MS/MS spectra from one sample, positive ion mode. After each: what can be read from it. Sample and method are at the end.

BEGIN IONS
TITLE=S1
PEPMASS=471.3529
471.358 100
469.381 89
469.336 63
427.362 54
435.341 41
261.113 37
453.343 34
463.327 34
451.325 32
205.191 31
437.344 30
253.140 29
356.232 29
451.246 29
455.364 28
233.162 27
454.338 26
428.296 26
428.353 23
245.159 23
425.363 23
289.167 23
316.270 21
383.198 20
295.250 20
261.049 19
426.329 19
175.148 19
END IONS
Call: Mass differences fit H2O to 453.343, CO2 to 427.362. Formula: undetermined. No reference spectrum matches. It comes off at 463 s.

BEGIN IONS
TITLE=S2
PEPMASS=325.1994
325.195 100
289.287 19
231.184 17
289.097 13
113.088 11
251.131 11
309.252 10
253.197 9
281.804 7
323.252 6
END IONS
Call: Ion formula probably C16H30NaO5+. This ion alone may not settle the call. It comes off at 451 s.

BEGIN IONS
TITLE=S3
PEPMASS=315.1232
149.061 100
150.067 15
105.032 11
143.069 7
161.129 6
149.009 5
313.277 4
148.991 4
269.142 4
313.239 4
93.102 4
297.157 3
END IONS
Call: [M+H]+ of C18H18O5, probably Diethylene glycol dibenzoate, O=C(OCCOCCOC(=O)c1ccccc1)c1ccccc1. It comes off at 463 s.
Ranked candidates for C18H18O5 [M+H]+: 0.86 Diethylene glycol dibenzoate, O=C(OCCOCCOC(=O)c1ccccc1)c1ccccc1; 0.14 not listed
Fragment ions: 149.061 C9H9O2+; 143.069 C7H11O3+

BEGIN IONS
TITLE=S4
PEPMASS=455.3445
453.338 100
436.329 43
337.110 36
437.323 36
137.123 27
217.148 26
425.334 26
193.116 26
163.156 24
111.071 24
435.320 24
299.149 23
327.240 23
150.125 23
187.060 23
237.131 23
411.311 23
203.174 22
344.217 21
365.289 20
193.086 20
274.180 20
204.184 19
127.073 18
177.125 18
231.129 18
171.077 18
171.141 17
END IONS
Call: Mass differences fit CH2O to 425.334. Fragments with one fitting formula: 163.156 C6H19N4O+. Formula: undetermined. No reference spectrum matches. It comes off at 460 s.

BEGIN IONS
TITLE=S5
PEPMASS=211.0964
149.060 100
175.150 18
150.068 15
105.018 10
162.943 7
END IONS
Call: Ion C11H15O4+, likely [M+H]+ of C11H14O4; structure open. It comes off at 455 s.
Ranked candidates for C11H14O4 [M+H]+: 0.08 2-(2-Hydroxyethoxy)ethyl benzoate, O=C(OCCOCCO)c1ccccc1; 0.05 2-hydroxyethyl 4-ethoxybenzoate, CCOc1ccc(C(=O)OCCO)cc1 (in silico); 0.87 not listed
Fragment ions: 149.060 C9H9O2+ (loss of C2H6O2); 105.018 C3H5O4+

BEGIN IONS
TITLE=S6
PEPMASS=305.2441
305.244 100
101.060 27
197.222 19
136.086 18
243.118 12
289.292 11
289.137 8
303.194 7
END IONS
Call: Composition C18H34NaO2+; not identified further. This ion alone may not settle the call. It comes off at 462 s.

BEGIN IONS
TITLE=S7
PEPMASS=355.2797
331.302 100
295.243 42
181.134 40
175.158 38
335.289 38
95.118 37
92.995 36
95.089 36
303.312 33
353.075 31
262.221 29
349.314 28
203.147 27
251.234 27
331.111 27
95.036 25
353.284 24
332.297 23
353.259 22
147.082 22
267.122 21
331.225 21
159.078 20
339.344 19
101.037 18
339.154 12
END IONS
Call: Ion formula probably C21H39O4+. A better scan would help confirm this. It comes off at 452 s.

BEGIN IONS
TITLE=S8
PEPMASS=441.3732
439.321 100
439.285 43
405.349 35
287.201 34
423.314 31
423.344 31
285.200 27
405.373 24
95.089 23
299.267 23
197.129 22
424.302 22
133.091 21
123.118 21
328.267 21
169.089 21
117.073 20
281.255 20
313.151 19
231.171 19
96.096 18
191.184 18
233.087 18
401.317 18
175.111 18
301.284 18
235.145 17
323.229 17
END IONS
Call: Ion formula probably C30H49O2+. A better scan would help confirm this. Much of the strong signal is not assigned to this ion. It comes off at 457 s.

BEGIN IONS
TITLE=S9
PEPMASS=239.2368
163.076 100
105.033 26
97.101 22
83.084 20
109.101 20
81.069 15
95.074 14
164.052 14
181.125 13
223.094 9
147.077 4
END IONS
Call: Ion formula probably C16H31O+. A better scan would help confirm this. It comes off at 459 s.

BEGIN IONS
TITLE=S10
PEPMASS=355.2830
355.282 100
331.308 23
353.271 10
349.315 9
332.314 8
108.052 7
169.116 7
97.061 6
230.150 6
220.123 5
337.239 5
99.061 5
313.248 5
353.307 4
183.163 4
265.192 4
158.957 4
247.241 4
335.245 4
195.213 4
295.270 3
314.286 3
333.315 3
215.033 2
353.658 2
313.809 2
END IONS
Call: Ion formula probably C21H39O4+. A better scan would help confirm this. It comes off at 450 s.

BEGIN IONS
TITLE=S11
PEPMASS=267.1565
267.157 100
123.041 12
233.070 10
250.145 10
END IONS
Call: Composition C15H23O4+; not identified further. A better scan would help confirm this. It comes off at 454 s.

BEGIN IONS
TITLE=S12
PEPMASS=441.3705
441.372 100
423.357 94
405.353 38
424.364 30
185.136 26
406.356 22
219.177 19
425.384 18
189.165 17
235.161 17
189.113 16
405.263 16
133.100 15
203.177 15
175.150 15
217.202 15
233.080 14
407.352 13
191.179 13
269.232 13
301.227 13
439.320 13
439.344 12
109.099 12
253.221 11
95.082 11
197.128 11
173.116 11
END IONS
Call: Ion formula probably C30H49O2+. It comes off at 454 s.

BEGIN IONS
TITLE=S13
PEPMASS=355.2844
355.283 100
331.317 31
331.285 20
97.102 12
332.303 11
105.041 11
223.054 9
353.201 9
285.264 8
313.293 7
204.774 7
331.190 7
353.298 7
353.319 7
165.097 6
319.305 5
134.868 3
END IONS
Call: Ion formula probably C21H39O4+. A better scan would help confirm this. It comes off at 449 s.

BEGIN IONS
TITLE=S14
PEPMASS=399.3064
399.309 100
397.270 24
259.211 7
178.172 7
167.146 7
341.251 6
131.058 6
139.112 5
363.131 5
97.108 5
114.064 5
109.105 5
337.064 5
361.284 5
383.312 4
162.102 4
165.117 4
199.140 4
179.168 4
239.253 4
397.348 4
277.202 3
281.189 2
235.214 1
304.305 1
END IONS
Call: Ion formula probably C23H43O5+. A better scan would help confirm this. It comes off at 452 s.

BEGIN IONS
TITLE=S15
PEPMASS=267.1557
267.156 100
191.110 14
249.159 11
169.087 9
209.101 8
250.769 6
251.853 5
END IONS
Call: Ion formula probably C15H23O4+. A better scan would help confirm this. It comes off at 452 s.

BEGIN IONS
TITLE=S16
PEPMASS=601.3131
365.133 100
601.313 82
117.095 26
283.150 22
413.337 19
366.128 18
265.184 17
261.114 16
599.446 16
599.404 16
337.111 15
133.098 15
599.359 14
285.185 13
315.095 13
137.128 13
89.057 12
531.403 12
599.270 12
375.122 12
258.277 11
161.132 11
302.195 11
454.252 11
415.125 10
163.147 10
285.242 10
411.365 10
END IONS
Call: Ion formula probably C28H51NaO10P+. A better scan would help confirm this. It comes off at 451 s.
Fragment ions: 601.313 precursor; 413.337 C26H46NaO2+; 285.242 C17H33O3+; 261.114 C15H17O4+; 161.132 C12H17+

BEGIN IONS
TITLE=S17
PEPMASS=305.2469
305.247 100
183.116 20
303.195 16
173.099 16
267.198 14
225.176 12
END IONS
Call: Composition C18H34NaO2+; not identified further. This ion alone may not settle the call. It comes off at 463 s.

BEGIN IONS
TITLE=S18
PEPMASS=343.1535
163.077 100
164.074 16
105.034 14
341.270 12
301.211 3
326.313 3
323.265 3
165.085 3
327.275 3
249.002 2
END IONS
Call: Tentatively Di(propylene glycol) dibenzoate, CC(COCC(C)OC(=O)c1ccccc1)OC(=O)c1ccccc1 (C20H22O5, [M+H]+). A better scan would help confirm this. It comes off at 458 s.
Ranked candidates for C20H22O5 [M+H]+: 0.56 Di(propylene glycol) dibenzoate, CC(COCC(C)OC(=O)c1ccccc1)OC(=O)c1ccccc1; 0.03 2-(2-benzoyloxypropoxy)propyl benzoate, CC(COC(=O)c1ccccc1)OCC(C)OC(=O)c1ccccc1; 0.41 not listed
Fragment ions: 163.077 C10H11O2+; 105.034 C7H5O+

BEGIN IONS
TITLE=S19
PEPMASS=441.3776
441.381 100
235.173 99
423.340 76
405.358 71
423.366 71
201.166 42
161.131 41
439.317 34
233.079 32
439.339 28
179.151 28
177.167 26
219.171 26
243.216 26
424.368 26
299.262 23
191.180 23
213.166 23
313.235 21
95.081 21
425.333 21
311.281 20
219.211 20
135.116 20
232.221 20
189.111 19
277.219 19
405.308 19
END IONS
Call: Mass differences fit H2O to 423.366, 2 H2O to 405.358. Formula: undetermined. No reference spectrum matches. It comes off at 455 s.

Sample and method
Organism: Homo sapiens
Mass spectrometer: maXis
Extract: 80% methanol
Method: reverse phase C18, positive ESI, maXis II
Material: skin swab
Treatment: decomposition of donor body outdoors
Clinical group: deceased
Study: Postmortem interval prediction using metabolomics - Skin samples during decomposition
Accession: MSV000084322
